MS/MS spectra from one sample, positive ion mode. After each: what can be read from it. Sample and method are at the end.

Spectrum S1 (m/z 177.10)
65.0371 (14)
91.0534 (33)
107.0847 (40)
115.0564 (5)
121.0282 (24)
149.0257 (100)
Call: Reads as inorganic or metal-containing ion. A better scan would help confirm this. It comes off at 9.1 min.

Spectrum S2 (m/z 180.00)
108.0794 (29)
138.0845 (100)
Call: Reads as inorganic or metal-containing ion. A better scan would help confirm this. It comes off at 9.1 min.

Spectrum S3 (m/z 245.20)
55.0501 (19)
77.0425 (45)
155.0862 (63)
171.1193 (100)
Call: Reads as inorganic or metal-containing ion. A better scan would help confirm this. It comes off at 9.1 min.

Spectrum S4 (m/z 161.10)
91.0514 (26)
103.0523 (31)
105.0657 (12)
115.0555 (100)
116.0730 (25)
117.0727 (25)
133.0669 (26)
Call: Reads as inorganic or metal-containing ion. A better scan would help confirm this. It comes off at 9.1 min.

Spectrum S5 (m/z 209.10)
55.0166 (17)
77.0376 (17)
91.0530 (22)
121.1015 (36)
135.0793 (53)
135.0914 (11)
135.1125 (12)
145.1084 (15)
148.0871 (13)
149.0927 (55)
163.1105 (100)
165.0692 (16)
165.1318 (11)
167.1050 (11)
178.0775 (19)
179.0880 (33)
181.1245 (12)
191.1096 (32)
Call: Reads as inorganic or metal-containing ion. A better scan would help confirm this. It comes off at 9.1 min.

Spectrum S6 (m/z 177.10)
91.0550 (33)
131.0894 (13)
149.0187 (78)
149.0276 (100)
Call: Reads as inorganic or metal-containing ion. A better scan would help confirm this. It comes off at 9.1 min.

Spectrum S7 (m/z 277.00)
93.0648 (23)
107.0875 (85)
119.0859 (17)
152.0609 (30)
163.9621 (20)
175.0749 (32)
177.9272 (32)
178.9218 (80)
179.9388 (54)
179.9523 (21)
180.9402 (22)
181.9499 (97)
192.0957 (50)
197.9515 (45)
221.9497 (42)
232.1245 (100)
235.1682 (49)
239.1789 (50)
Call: Reads as inorganic or metal-containing ion. A better scan would help confirm this. It comes off at 9.1 min.

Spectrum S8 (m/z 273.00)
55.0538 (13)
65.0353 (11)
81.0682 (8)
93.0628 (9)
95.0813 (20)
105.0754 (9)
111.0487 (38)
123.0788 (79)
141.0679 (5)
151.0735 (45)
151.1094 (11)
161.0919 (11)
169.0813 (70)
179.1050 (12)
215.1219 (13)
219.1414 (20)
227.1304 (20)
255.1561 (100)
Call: Reads as inorganic or metal-containing ion. A better scan would help confirm this. It comes off at 9.1 min.

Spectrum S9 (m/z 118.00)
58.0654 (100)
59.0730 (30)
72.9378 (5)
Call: Reads as inorganic or metal-containing ion. A better scan would help confirm this. It comes off at 9.1 min.

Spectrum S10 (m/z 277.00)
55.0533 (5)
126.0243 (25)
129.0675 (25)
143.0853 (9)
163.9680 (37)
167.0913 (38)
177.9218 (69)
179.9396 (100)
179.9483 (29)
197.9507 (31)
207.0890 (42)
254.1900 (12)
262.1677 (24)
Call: Reads as inorganic or metal-containing ion. A better scan would help confirm this. It comes off at 9.1 min.

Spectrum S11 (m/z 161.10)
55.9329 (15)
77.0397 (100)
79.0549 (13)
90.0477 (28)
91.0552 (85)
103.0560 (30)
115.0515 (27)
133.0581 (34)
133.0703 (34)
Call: Reads as inorganic or metal-containing ion. A better scan would help confirm this. It comes off at 9.1 min.

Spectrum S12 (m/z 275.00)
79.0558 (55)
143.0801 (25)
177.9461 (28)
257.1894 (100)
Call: Reads as inorganic or metal-containing ion. A better scan would help confirm this. It comes off at 9.1 min.

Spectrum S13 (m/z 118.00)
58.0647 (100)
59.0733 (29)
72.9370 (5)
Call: Reads as inorganic or metal-containing ion. A better scan would help confirm this. It comes off at 9.1 min.

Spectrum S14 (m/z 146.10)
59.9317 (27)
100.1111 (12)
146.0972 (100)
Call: Reads as inorganic or metal-containing ion. A better scan would help confirm this. It comes off at 9.1 min.

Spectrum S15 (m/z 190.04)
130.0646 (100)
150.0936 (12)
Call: Reads as inorganic or metal-containing ion. A better scan would help confirm this. It comes off at 9.1 min.

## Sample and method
Species: Mus musculus
Acquired on: ABI Sciex 5600 TripleTOF
Sample metadata: material: serum; genotype: Ahr heterozygous (Ahr+/-); treatment: none (chow diet); chromatography: Reversed phase; ACQUITY UPLC BEH C18 (100 x 2.1mm,1.7um)
Data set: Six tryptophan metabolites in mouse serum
